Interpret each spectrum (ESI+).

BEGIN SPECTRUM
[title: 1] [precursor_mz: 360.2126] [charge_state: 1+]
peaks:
72.0807=64 C4H10N+
84.0443=46 C4H6NO+
86.0963=100 C5H12N+
102.0549=22 C4H8NO2+
118.0861=47 C5H12NO2+
132.1017=15 C6H14NO2+
183.1128=11 C9H15N2O2+ loss of C7H15NO4
197.1282=25 C10H17N2O2+ loss of C6H13NO4
215.1386=26 C10H19N2O3+ loss of C6H11NO3
243.1335=11 C11H19N2O4+ loss of C5H11NO2
END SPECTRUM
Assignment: [M+H]+ of C16H29N3O6; a weak lead is Glu-Ile-Val, CCC(C)C(NC(=O)C(N)CCC(=O)O)C(=O)NC(C(=O)O)C(C)C or something close to it. Likely class: Polypeptides. Elutes at 3.6 min.
Chance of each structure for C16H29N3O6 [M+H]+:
  Glu-Ile-Val, CCC(C)C(NC(=O)C(N)CCC(=O)O)C(=O)NC(C(=O)O)C(C)C: 34%
  Glu-Leu-Val, CC(C)CC(NC(=O)C(N)CCC(=O)O)C(=O)NC(C(=O)O)C(C)C: 9%
  something else: 57%

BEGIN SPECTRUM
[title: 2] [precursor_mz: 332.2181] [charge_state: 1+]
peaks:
72.0807=45 C4H10N+
74.0599=28 C3H8NO+
86.0961=19 C5H12N+
101.0707=23 C4H9N2O+
128.1068=13 C7H14NO+
139.1117=11 C9H15O+ loss of C6H15N3O4
173.1282=100 C8H17N2O2+ loss of C7H13NO3
201.1231=45 C9H17N2O3+ loss of C6H13NO2
203.1274=16 C10H19O4+ loss of C5H11N3O
259.1897=17 C14H27O4+ loss of CH3N3O
END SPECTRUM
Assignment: C15H30N3O5+; most likely C15H29N3O5 as [M+H]+. No structure assigned. Elutes at 3.6 min.
Chance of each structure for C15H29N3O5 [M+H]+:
  Thr-Val-Leu, CC(C)CC(NC(=O)C(NC(=O)C(N)C(C)O)C(C)C)C(=O)O: 20%
  Thr-Val-Ile, CCC(C)C(NC(=O)C(NC(=O)C(N)C(C)O)C(C)C)C(=O)O: 14%
  something else: 66%

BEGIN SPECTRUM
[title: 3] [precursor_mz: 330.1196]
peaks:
70.0651=79 C4H8N+
74.0601=9 C3H8NO+
86.0963=8
105.0572=20 C7H7N+•
132.0443=100 C8H6NO+ loss of C7H10N4O3
137.0470=22 C7H7NO2+•
199.1078=6
229.1543=18
244.1077=17 C13H14N3O2+ loss of C2H2N2O2
330.1184=25 C15H16N5O4+ precursor
END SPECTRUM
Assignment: C15H16N5O4+; most likely C15H15N5O4 as [M+H]+. No structure assigned. Elutes at 3.4 min.

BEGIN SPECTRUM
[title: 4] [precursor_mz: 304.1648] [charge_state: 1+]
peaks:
72.0807=99 C4H10N+
130.0651=29 C9H8N+ loss of C7H14N2O3
132.0806=59 C9H10N+ loss of C7H12N2O3
144.0808=46 C10H10N+ loss of C6H12N2O3
146.0598=21 C9H8NO+ loss of C7H14N2O2
159.0917=100 C10H11N2+ loss of C6H11NO3
188.0706=43 C11H10NO2+ loss of C5H12N2O
205.0970=46 C11H13N2O2+ loss of C5H9NO
287.1384=70 C16H19N2O3+ loss of NH3
304.1649=22 C16H22N3O3+ precursor
END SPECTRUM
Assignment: Likely tryptophylvaline, CC(C)C(NC(=O)C(N)Cc1c[nH]c2ccccc12)C(=O)O or a close isomer (C16H21N3O3, [M+H]+). Likely class: Carboxylic acids and derivatives. Elutes at 3.7 min.
Chance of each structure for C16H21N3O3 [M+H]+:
  tryptophylvaline, CC(C)C(NC(=O)C(N)Cc1c[nH]c2ccccc12)C(=O)O: 72%
  something else: 28%

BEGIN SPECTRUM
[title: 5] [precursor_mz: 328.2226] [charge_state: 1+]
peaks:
70.0650=100 C4H8N+
72.0806=7 C4H10N+
86.0962=17 C5H12N+
116.0705=4
169.1337=6 C9H17N2O+ loss of C7H13NO3
183.1493=6 C10H19N2O+ loss of C6H11NO3
211.1435=7 C11H19N2O2+ loss of C5H11NO2
215.1386=42 C10H19N2O3+ loss of C6H11NO
229.1536=8 C11H21N2O3+ loss of C5H9NO
328.2220=19 C16H30N3O4+ precursor
END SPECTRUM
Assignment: [M+H]+ of C16H29N3O4; a weak lead is CCC(C)C(NC(=O)C1CCCN1C(=O)C(N)C(C)C)C(=O)O or something close to it. Elutes at 3.8 min.
Chance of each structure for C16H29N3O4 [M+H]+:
  Ile-Pro-Val, CCC(C)C(N)C(=O)N1CCCC1C(=O)NC(C(=O)O)C(C)C: 28%
  Leu-Pro-Val, CC(C)CC(N)C(=O)N1CCCC1C(=O)NC(C(=O)O)C(C)C: 10%
  CCC(C)C(NC(=O)C1CCCN1C(=O)C(N)C(C)C)C(=O)O: 3%
  something else: 59%

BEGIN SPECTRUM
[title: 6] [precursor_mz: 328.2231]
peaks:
70.0651=100 C4H8N+
72.0807=8 C4H10N+
86.0963=23 C5H12N+
116.0705=12 C5H10NO2+
183.1486=4 C10H19N2O+ loss of C6H11NO3
185.1646=5 C10H21N2O+ loss of C6H9NO3
211.1438=7 C11H19N2O2+ loss of C5H11NO2
213.1594=3
215.1389=60 C10H19N2O3+ loss of C6H11NO
328.2221=16 C16H30N3O4+ precursor
END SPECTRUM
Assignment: [M+H]+ of C16H29N3O4; a weak lead is CCC(C)C(NC(=O)C1CCCN1C(=O)C(N)C(C)C)C(=O)O or something close to it. Elutes at 3.7 min.
Chance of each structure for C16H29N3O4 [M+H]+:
  Ile-Pro-Val, CCC(C)C(N)C(=O)N1CCCC1C(=O)NC(C(=O)O)C(C)C: 28%
  Leu-Pro-Val, CC(C)CC(N)C(=O)N1CCCC1C(=O)NC(C(=O)O)C(C)C: 10%
  CCC(C)C(NC(=O)C1CCCN1C(=O)C(N)C(C)C)C(=O)O: 3%
  something else: 59%

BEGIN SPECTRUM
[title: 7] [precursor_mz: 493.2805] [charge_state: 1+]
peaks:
84.0806=11 C5H10N+
86.0963=10 C5H12N+
98.0965=11 C6H12N+
112.1119=10 C7H14N+
119.0491=26 C8H7O+
120.0569=23 C8H8O+•
155.1176=20 C8H15N2O+
251.0700=13 C16H11O3+
265.0857=30 C17H13O3+
493.2801=100 C28H37N4O4+ precursor
END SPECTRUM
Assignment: C28H37N4O4+; most likely C28H36N4O4 as [M+H]+. No structure assigned. Elutes at 3.9 min.
Chance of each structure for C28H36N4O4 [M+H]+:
  O=C1C2c3cc(ccc3OC2c2ccc(O)cc2)C2CC(O)=NCCCN1CCCCNCCCN2: 24%
  O=C1CC2NCCCNCCCCN(CCCN1)C(=O)C=Cc1ccc(O)c(c1)Oc1ccc2cc1: 20%
  O=C1CC2NCCCNCCCCN(CCCN1)C(=O)C1c3c(cccc32)OC1c1ccc(O)cc1: 6%
  O=C1CC2NCCCCNCCCN(CCCN1)C(=O)C1c3cc2ccc3OC1c1ccc(O)cc1: 3%
  something else: 47%

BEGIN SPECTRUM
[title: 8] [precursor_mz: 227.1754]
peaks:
55.0545=14 C4H7+ loss of C8H16N2O2
69.0697=4
83.0853=9 C6H11+ loss of C6H12N2O2
85.0648=3
86.0963=13 C5H12N+ loss of C7H11NO2
96.0806=5 C6H10N+ loss of C6H13NO2
100.1120=100 C6H14N+ loss of C6H9NO2
111.0205=4
209.1646=16 C12H21N2O+ loss of H2O
227.1750=57 C12H23N2O2+ precursor
END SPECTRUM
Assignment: Best ion formula, uncertain: C12H23N2O2+. Elutes at 3.4 min.

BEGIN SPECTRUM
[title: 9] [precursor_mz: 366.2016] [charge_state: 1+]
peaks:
72.0806=100 C4H10N+
74.0599=46 C3H8NO+
86.0963=13 C5H12N+
120.0806=43 C8H10N+
128.1073=16 C7H14NO+
136.0758=10 C8H10NO+
166.0863=16 C9H12NO2+
173.1280=62 C8H17N2O2+ loss of C10H11NO3
201.1233=51 C9H17N2O3+ loss of C9H11NO2
267.1346=20 C13H19N2O4+ loss of C5H9NO
END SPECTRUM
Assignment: [M+H]+ of C18H27N3O5; a weak lead is Thr-Val-Phe, CC(C)C(NC(=O)C(N)C(C)O)C(=O)NC(Cc1ccccc1)C(=O)O or something close to it. Likely class: Polypeptides. Elutes at 3.8 min.
Chance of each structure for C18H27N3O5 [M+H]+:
  Val-Thr-Phe, CC(C)C(N)C(=O)NC(C(=O)NC(Cc1ccccc1)C(=O)O)C(C)O: 26%
  Thr-Val-Phe, CC(C)C(NC(=O)C(N)C(C)O)C(=O)NC(Cc1ccccc1)C(=O)O: 8%
  something else: 66%

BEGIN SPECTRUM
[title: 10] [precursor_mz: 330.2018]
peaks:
70.0651=81 C4H8N+
86.0963=10 C5H12N+
105.0573=15 C7H7N+•
116.0704=9 C5H10NO2+
132.0444=100 C8H6NO+ loss of C7H22N2O4
137.0471=15 C7H7NO2+•
199.1072=10 C9H15N2O3+ loss of C6H13NO2
229.1541=24 C11H21N2O3+ loss of C4H7NO2
244.1077=20
330.2034=17 C15H28N3O5+ precursor
END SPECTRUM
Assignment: C15H28N3O5+; most likely C15H27N3O5 as [M+H]+. No structure assigned. Likely class: Carboxylic acids and derivatives. Elutes at 3.4 min.
Chance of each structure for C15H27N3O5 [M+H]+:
  Thr-Leu-Pro, CC(C)CC(NC(=O)C(N)C(C)O)C(=O)N1CCCC1C(=O)O: 9%
  Thr-Ile-Pro, CCC(C)C(NC(=O)C(N)C(C)O)C(=O)N1CCCC1C(=O)O: 9%
  something else: 82%

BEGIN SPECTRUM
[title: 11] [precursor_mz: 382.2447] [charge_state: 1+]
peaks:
83.0601=6 C4H7N2+
86.0963=21 C5H12N+
95.0601=7 C5H7N2+
110.0711=100 C5H8N3+
136.0392=6 C7H6NO2+
173.1281=9 C8H17N2O2+
178.1338=20 C10H16N3+
223.1550=26 C11H19N4O+ loss of C7H13NO3
251.1497=30 C12H19N4O2+ loss of C6H13NO2
382.2437=17 C18H32N5O4+ precursor
END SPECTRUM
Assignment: [M+H]+ of C18H31N5O4; a weak lead is CCC(C)C(NC(=O)C(NC(=O)C(N)Cc1cnc[nH]1)C(C)CC)C(=O)O or something close to it. Likely class: Polypeptides. Elutes at 3.5 min.
Chance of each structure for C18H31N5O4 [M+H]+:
  CCC(C)C(NC(=O)C(NC(=O)C(N)Cc1cnc[nH]1)C(C)CC)C(=O)O: 6%
  CC(C)CC(NC(=O)C(CC(C)C)NC(=O)C(N)Cc1cnc[nH]1)C(=O)O: 5%
  CCC(C)C(NC(=O)C(CC(C)C)NC(=O)C(N)Cc1cnc[nH]1)C(=O)O: 4%
  CCC(C)C(NC(=O)C(N)Cc1cnc[nH]1)C(=O)NC(CC(C)C)C(=O)O: 4%
  something else: 81%

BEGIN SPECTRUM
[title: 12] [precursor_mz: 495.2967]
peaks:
70.0649=21 C4H8N+
72.0805=21 C4H10N+
84.0806=30 C5H10N+
86.0962=26 C5H12N+
100.0756=20 C5H10NO+
112.1119=28 C7H14N+
120.0806=15 C8H10N+
155.1176=23 C8H15N2O+
225.0912=17 C15H13O2+
495.2942=100 C28H39N4O4+ precursor
END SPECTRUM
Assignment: C28H39N4O4+; most likely C28H38N4O4 as [M+H]+. No structure assigned. A better scan would help confirm this. Elutes at 3.8 min.
Chance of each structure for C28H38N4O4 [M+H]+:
  O=C1CC2NCCCNCCCCN(CCCN1)C(=O)CCc1ccc(O)c(c1)Oc1ccc2cc1 (in silico): 10%
  O=C1CC(c2ccc(O)cc2)NCCCNCCCCN(C(=O)C=Cc2ccc(O)cc2)CCCN1: 3%
  something else: 87%

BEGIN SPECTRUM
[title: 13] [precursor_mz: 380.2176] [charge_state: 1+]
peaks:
70.0650=3
72.0807=10 C4H10N+
86.0963=52 C5H12N+
103.0540=3
120.0807=100 C8H10N+
215.1383=3
233.1654=27 C14H21N2O+ loss of C5H9NO4
261.1585=13 C15H21N2O2+ loss of C4H9NO3
281.1125=2
362.2059=4 C19H28N3O4+ loss of H2O
END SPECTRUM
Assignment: [M+H]+ of C19H29N3O5; a weak lead is Leu-Phe-Thr, CC(C)CC(N)C(=O)NC(Cc1ccccc1)C(=O)NC(C(=O)O)C(C)O or something close to it. Likely class: Polypeptides. Elutes at 3.8 min.
Chance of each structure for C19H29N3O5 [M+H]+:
  Ile-Phe-Thr, CCC(C)C(N)C(=O)NC(Cc1ccccc1)C(=O)NC(C(=O)O)C(C)O: 22%
  Leu-Phe-Thr, CC(C)CC(N)C(=O)NC(Cc1ccccc1)C(=O)NC(C(=O)O)C(C)O: 19%
  something else: 59%

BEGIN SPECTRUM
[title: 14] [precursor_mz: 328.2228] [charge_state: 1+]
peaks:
70.0651=100 C4H8N+
72.0807=14 C4H10N+
86.0963=21 C5H12N+
116.0704=9 C5H10NO2+
197.1288=5 C10H17N2O2+ loss of C6H13NO2
211.1439=6 C11H19N2O2+ loss of C5H11NO2
213.1592=5 C11H21N2O2+ loss of C5H9NO2
215.1388=37 C10H19N2O3+ loss of C6H11NO
229.1544=24 C11H21N2O3+ loss of C5H9NO
328.2227=16 C16H30N3O4+ precursor
END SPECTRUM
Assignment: [M+H]+ of C16H29N3O4; a weak lead is CCC(C)C(NC(=O)C1CCCN1C(=O)C(N)C(C)C)C(=O)O or something close to it. Elutes at 3.7 min.
Chance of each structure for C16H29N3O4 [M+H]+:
  Ile-Pro-Val, CCC(C)C(N)C(=O)N1CCCC1C(=O)NC(C(=O)O)C(C)C: 28%
  Leu-Pro-Val, CC(C)CC(N)C(=O)N1CCCC1C(=O)NC(C(=O)O)C(C)C: 10%
  CCC(C)C(NC(=O)C1CCCN1C(=O)C(N)C(C)C)C(=O)O: 3%
  something else: 59%

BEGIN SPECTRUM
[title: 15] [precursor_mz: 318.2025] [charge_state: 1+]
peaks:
60.0444=32 C2H6NO+
72.0807=71 C4H10N+
86.0963=51 C5H12N+
87.0551=18 C3H7N2O+
114.0661=13 C4H8N3O+
114.0913=18 C6H12NO+
159.1126=100 C7H15N2O2+ loss of C7H13NO3
173.1283=36 C8H17N2O2+ loss of C6H11NO3
187.1076=41 C8H15N2O3+ loss of C6H13NO2
201.1241=13
END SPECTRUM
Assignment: [M+H]+ of C14H27N3O5; a weak lead is Ser-Val-Leu, CC(C)CC(NC(=O)C(NC(=O)C(N)CO)C(C)C)C(=O)O or something close to it. Likely class: Carboxylic acids and derivatives. Elutes at 3.6 min.
Chance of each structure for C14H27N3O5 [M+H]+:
  Ser-Val-Ile, CCC(C)C(NC(=O)C(NC(=O)C(N)CO)C(C)C)C(=O)O: 20%
  Ser-Val-Leu, CC(C)CC(NC(=O)C(NC(=O)C(N)CO)C(C)C)C(=O)O: 15%
  Ser-Leu-Val, CC(C)CC(NC(=O)C(N)CO)C(=O)NC(C(=O)O)C(C)C: 7%
  something else: 58%

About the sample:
Species: Mus musculus
Instrument: Q Exactive
This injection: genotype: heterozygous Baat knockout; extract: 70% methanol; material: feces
Dataset: BAAT knockout mouse metabolome
